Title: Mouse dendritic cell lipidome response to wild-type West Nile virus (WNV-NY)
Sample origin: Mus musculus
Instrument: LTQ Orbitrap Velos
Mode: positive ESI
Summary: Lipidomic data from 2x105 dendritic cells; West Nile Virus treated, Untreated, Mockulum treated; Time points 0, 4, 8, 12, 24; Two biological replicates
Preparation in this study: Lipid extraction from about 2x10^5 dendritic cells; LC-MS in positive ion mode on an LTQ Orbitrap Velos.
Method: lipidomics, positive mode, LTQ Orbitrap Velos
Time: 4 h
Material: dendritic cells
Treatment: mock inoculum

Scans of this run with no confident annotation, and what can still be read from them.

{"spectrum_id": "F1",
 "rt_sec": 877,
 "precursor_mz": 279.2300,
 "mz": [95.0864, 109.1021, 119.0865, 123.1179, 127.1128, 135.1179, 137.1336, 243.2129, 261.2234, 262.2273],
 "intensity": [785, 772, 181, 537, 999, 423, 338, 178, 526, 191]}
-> Tentative formulas, best first: C13H31N2O4+ (79% of fragment height). The first would be C13H30N2O4 as [M+H]+. Under C13H31N2O4+: main product ions: 137.1336 C10H17+, 135.1179 C10H15+, 127.1128 C8H15O+, 123.1179 C9H15+, 119.0865 C9H11+, 109.1021 C8H13+, 95.0864 C7H11+.

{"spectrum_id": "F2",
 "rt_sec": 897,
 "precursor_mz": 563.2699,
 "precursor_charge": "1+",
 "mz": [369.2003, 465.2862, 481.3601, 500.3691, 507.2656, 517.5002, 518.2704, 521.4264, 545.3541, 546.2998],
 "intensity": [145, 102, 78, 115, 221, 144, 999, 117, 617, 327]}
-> Tentative composition C34H35N4O4+.

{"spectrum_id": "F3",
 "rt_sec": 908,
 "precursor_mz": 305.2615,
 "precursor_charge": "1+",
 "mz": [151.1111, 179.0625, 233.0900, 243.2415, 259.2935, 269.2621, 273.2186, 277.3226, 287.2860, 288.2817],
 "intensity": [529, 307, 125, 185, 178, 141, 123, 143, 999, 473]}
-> Unassigned.
